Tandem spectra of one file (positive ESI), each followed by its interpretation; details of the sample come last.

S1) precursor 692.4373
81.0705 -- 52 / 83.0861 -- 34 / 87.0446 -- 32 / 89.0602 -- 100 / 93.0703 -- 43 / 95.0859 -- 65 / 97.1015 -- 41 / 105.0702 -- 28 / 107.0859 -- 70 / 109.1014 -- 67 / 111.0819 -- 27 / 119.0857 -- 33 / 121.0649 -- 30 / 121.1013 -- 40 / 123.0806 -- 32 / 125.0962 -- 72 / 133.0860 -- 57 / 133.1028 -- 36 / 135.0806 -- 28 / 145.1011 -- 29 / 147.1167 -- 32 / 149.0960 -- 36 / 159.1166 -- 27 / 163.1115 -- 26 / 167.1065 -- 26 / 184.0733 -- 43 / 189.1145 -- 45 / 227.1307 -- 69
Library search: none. Tentative formulas, best first: C38H62NO10+ (96% of fragment height). If C38H62NO10+: main product ions: 167.1065 C10H15O2+, 163.1115 C11H15O+, 159.1166 C12H15+, 147.1167 C11H15+, 145.1011 C11H13+, 121.0649 C8H9O+, 119.0857 C9H11+, 109.1014 C8H13+, 107.0859 C8H11+, 105.0702 C8H9+, 97.1015 C7H13+, 95.0859 C7H11+, 93.0703 C7H9+, 87.0446 C4H7O2+, 83.0861 C6H11+, 81.0705 C6H9+. Elutes at 311 s.

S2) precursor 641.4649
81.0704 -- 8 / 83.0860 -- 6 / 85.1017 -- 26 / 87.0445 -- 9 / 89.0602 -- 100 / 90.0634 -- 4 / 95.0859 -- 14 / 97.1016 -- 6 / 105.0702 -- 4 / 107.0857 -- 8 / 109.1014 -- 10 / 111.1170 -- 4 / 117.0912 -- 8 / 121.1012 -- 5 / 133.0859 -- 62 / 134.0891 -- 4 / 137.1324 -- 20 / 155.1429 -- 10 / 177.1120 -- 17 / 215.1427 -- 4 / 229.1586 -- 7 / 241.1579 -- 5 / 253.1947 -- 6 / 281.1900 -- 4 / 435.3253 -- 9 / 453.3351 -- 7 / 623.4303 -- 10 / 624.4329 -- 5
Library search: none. No confident formula. Fragments with one fitting formula: 137.1324 C10H17+, 109.1014 C8H13+, 107.0857 C8H11+, 97.1016 C7H13+, 95.0859 C7H11+, 89.0602 C4H9O2+, 87.0445 C4H7O2+, 85.1017 C6H13+, 83.0860 C6H11+, 81.0704 C6H9+. Elutes at 332 s.

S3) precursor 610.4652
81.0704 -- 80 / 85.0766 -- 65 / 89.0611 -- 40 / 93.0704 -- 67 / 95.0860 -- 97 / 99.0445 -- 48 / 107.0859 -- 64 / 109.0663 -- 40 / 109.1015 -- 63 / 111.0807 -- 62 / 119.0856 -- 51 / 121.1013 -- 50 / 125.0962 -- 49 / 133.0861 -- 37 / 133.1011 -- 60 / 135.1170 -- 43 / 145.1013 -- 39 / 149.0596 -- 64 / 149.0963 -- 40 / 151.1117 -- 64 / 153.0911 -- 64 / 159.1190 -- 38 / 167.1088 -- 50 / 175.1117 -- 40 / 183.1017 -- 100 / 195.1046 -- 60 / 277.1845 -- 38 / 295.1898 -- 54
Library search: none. Tentative formulas, best first: C35H64NO7+ (90% of fragment height). Fragments with one fitting formula: 145.1013 C11H13+, 135.1170 C10H15+, 119.0856 C9H11+, 111.0807 C7H11O+, 109.1015 C8H13+, 107.0859 C8H11+, 99.0445 C5H7O2+, 95.0860 C7H11+, 93.0704 C7H9+, 85.0766 C4H9N2+, 81.0704 C6H9+. Elutes at 356 s.

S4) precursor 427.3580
81.0704 -- 31 C6H9+ / 83.0861 -- 20 C6H11+ / 85.1025 -- 13 / 89.0602 -- 20 / 93.0704 -- 19 C7H9+ / 95.0859 -- 55 C7H11+ / 97.1016 -- 18 C7H13+ / 107.0858 -- 23 C8H11+ / 109.1013 -- 37 C8H13+ / 119.0869 -- 12 / 121.1027 -- 20 / 123.1171 -- 20 C9H15+ / 133.1011 -- 15 / 135.1185 -- 13 / 137.0977 -- 13 / 145.1011 -- 15 C11H13+ / 147.1185 -- 13 / 149.1342 -- 12 / 151.0987 -- 13 / 157.1032 -- 12 / 159.1190 -- 13 / 173.0963 -- 21 C12H13O+ / 175.1118 -- 17 C12H15O+ / 191.1093 -- 17 / 391.3419 -- 13 / 409.3471 -- 41 C29H45O+ / 410.3500 -- 17 / 427.3567 -- 100 C29H47O2+ (precursor)
Tentative composition C29H47O2+. A better scan would help confirm this. Elutes at 359 s.
Structure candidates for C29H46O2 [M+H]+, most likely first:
- Stigmast-4-ene-3,6-dione, CCC(CCC(C)C1CCC2C3CC(=O)C4=CC(=O)CCC4(C)C3CCC12C)C(C)C, p=0.31
- CCC(CCC(C)C1CCC2(C)C1CCC1C2CC(=O)C2=CC(=O)CCC21C)C(C)C, p=0.05
- Stigmast-5-ene-3,7-dione, CCC(CCC(C)C1CCC2C3C(=O)C=C4CC(=O)CCC4(C)C3CCC12C)C(C)C, p=0.03
- none of these, p=0.61

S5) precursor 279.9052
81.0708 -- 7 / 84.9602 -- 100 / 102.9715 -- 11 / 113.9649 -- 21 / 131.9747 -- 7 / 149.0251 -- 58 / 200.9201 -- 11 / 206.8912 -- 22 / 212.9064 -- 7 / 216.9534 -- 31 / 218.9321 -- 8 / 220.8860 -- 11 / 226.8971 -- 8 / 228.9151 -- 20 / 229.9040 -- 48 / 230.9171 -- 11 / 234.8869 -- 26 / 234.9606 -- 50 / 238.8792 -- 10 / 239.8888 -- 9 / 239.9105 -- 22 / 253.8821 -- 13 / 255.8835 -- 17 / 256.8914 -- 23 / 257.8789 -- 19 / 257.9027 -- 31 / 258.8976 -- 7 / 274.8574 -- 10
Likely inorganic or metal-containing ion. Elutes at 475 s.

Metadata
Source given for the study: drinking fountain
MS platform: Q Exactive
Preparation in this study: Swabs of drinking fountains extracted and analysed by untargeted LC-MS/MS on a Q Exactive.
Setting: public drinking fountain
Material: drinking fountain swab
Data set: Wide MS Course Human Habitat Group 5
